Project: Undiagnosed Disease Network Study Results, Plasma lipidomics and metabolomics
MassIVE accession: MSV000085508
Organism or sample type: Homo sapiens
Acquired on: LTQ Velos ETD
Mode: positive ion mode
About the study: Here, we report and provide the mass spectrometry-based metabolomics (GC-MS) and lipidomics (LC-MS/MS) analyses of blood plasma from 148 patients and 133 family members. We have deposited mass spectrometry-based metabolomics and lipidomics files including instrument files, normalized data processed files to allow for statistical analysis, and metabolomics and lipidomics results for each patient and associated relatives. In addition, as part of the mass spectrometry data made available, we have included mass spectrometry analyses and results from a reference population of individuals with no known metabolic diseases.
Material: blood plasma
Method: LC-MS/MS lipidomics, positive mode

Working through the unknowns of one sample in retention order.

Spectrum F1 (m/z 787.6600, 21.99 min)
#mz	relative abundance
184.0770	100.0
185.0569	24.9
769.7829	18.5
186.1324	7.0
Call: Tentatively the lipid SM 40:2;O2 (C45H89N2O6P, [M+H]+). The selected precursor is its M+2 isotope peak.

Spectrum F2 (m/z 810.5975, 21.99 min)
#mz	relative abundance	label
184.0738	100.0
146.9822	99.9	C2H5NaO4P+
627.5329	68.7
605.5522	45.4	C39H73O4+
751.5251	23.4	C41H77NaO8P+
628.5376	22.6
606.5560	14.6
810.6012	8.8	C44H86NNaO8P+ (precursor)
752.5312	7.6
467.2546	5.9	C23H41NaO6P+
125.0001	3.5
Call: The ion is C44H86NNaO8P+. A better scan would help confirm this.

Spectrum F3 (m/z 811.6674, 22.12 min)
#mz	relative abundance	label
184.1130	100.0	C13H14N+
752.6522	25.4
793.8015	15.1
794.7795	9.6
753.6225	7.5
185.0012	5.9
Call: Likely the lipid SM 42:3;O2 (C47H91N2O6P, [M+H]+). A better scan would help confirm this.

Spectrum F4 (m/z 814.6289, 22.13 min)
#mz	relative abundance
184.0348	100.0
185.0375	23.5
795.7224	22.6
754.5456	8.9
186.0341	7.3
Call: Ion formula probably C46H89NO8P+. A better scan would help confirm this.

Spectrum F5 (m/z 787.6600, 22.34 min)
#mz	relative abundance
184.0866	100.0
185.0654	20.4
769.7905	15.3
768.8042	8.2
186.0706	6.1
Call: Tentatively the lipid SM 40:2;O2 (C45H89N2O6P, [M+H]+). The selected precursor is its M+2 isotope peak.

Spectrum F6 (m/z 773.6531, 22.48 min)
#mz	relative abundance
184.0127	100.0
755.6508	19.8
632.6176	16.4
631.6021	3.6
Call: Lipid PE-Cer 42:1;O2 (C44H89N2O6P, [M+H]+); chains and positions are not fixed. A better scan would help confirm this.

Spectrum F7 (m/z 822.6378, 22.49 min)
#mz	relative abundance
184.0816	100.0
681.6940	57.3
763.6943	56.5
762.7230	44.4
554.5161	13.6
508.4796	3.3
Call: The ion is C48H89NO7P+. A better scan would help confirm this.

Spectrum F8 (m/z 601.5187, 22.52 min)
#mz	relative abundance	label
601.5197	100.0	C39H69O4+ (precursor)
95.0854	19.5	C7H11+
109.1012	15.1	C8H13+
545.4942	14.3	C36H65O3+
263.2375	12.4	C18H31O+
121.1013	10.8	C9H13+
135.1171	10.1	C10H15+
527.4835	9.8	C36H63O2+
123.1170	8.8	C9H15+
97.1010	6.8	C7H13+
265.2528	6.5	C18H33O+
149.1328	6.0	C11H17+
137.1328	5.3	C10H17+
107.0855	4.9	C8H11+
Call: Likely formula C39H70O5 ([M+H-H2O]+, ion C39H69O4+).

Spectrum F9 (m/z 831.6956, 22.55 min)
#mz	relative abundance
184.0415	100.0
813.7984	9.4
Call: Ion formula probably C47H96N2O7P+. A better scan would help confirm this.

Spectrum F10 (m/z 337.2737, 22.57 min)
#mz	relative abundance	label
337.2744	100.0	C21H37O3+ (precursor)
95.0854	28.6	C7H11+
109.1012	19.3	C8H13+
263.2373	15.0	C18H31O+
123.1170	12.2	C9H15+
121.1013	9.5	C9H13+
97.1010	7.6	C7H13+
135.1170	7.2	C10H15+
107.0856	7.0	C8H11+
133.1014	6.9	C10H13+
137.1326	6.6	C10H17+
161.1328	6.1	C12H17+
93.0698	5.9	C7H9+
245.2269	5.8	C18H29+
Call: Tentatively the lipid MG 18:2 (C21H38O4, [M+H-H2O]+).

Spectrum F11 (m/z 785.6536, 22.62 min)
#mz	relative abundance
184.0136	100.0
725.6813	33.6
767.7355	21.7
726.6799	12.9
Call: Tentatively the lipid SM 40:2;O2 (C45H89N2O6P, [M+H]+).

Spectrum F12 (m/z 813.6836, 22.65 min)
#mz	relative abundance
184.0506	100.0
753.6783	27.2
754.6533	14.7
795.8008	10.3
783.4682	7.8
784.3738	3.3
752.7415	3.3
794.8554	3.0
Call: Likely the lipid SM 42:2;O2 (C47H93N2O6P, [M+H]+).

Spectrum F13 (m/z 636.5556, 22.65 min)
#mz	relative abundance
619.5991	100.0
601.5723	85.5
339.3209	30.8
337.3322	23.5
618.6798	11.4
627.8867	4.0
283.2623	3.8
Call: Likely inorganic or metal-containing ion.

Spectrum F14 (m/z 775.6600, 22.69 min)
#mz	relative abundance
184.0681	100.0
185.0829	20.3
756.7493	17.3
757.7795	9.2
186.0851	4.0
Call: Ion formula probably C44H90N2O6P+. The selected precursor is its M+2 isotope peak.

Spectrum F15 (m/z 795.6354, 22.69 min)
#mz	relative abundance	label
612.5703	100.0
736.5634	33.6	C41H80NNaO6P+
613.5744	24.5
146.9822	16.6	C2H5NaO4P+
737.5673	9.1
572.5778	3.1
Call: Likely formula C44H89N2O6P ([M+Na]+, ion C44H89N2NaO6P+). Likely class: Sphingolipids.

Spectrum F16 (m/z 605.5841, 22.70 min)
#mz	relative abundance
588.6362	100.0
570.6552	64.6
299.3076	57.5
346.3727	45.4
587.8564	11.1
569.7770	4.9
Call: Likely inorganic or metal-containing ion.

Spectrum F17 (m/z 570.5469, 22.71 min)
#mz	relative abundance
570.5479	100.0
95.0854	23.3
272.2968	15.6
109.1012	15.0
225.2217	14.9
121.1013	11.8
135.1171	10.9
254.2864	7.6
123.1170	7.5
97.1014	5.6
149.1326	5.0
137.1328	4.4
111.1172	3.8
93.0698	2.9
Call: Fragments with one fitting formula: 149.1326 C11H17+, 137.1328 C10H17+, 135.1171 C10H15+, 123.1170 C9H15+, 121.1013 C9H13+, 111.1172 C8H15+, 109.1012 C8H13+, 97.1014 C7H13+, 95.0854 C7H11+, 93.0698 C7H9+. Formula: undetermined. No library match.

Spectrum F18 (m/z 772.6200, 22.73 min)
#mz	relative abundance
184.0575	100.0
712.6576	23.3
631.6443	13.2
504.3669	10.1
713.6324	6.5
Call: Ion formula probably C44H87NO7P+. A better scan would help confirm this.

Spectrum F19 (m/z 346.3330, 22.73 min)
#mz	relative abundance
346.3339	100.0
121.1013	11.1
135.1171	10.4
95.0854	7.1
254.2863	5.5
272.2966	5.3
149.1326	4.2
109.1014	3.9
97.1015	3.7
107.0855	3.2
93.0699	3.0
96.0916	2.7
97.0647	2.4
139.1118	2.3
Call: Fragments with one fitting formula: 135.1171 C10H15+, 121.1013 C9H13+, 109.1014 C8H13+, 107.0855 C8H11+, 97.1015 C7H13+, 95.0854 C7H11+, 93.0699 C7H9+. Candidate ion formulas, none certain: C20H44NO3+ (score 0.16, explains 70%). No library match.

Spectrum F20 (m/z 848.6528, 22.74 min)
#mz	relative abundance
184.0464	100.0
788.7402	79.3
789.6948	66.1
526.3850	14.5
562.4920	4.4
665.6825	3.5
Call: Ion formula probably C50H91NO7P+. A better scan would help confirm this.

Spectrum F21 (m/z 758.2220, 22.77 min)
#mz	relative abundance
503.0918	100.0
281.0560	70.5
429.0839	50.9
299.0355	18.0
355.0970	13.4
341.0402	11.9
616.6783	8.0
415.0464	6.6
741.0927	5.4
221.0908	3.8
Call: Likely siloxane background ion. A better scan would help confirm this.

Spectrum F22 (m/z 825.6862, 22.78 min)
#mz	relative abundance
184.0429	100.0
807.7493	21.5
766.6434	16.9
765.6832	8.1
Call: Tentatively the lipid SM 43:3;O2 (C48H93N2O6P, [M+H]+). A better scan would help confirm this.

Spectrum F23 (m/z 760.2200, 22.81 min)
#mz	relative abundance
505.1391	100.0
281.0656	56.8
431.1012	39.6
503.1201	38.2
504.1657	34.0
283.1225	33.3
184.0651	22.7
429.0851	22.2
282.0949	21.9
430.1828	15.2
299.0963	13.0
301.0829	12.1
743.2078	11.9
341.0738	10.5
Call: Likely siloxane background ion. A better scan would help confirm this.

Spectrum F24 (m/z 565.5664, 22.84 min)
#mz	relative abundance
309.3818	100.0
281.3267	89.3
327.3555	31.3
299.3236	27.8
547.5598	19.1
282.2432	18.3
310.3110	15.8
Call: The ion is C36H73N2O2+. A better scan would help confirm this. Much of the strong signal is not assigned to this ion.

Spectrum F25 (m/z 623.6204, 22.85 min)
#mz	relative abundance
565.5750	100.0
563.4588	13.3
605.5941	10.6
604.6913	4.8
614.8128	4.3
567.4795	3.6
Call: Likely inorganic or metal-containing ion. A better scan would help confirm this.

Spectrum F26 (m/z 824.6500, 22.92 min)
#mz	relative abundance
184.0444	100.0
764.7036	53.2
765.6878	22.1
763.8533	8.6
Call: Ion formula probably C48H91NO7P+. A better scan would help confirm this.

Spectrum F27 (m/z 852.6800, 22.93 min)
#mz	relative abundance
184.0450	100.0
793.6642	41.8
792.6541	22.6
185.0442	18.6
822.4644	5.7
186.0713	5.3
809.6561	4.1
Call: Ion formula probably C50H95NO7P+. A better scan would help confirm this.

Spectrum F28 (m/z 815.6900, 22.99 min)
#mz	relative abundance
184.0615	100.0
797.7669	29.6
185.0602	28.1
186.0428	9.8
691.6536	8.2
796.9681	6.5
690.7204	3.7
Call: Ion formula probably C47H94N2O6P+. The selected precursor is its M+2 isotope peak.

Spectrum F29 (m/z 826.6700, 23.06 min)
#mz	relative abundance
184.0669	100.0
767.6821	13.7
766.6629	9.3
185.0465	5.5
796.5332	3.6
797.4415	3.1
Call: Ion formula probably C48H93NO7P+. A better scan would help confirm this. Much of the strong signal is not assigned to this ion.
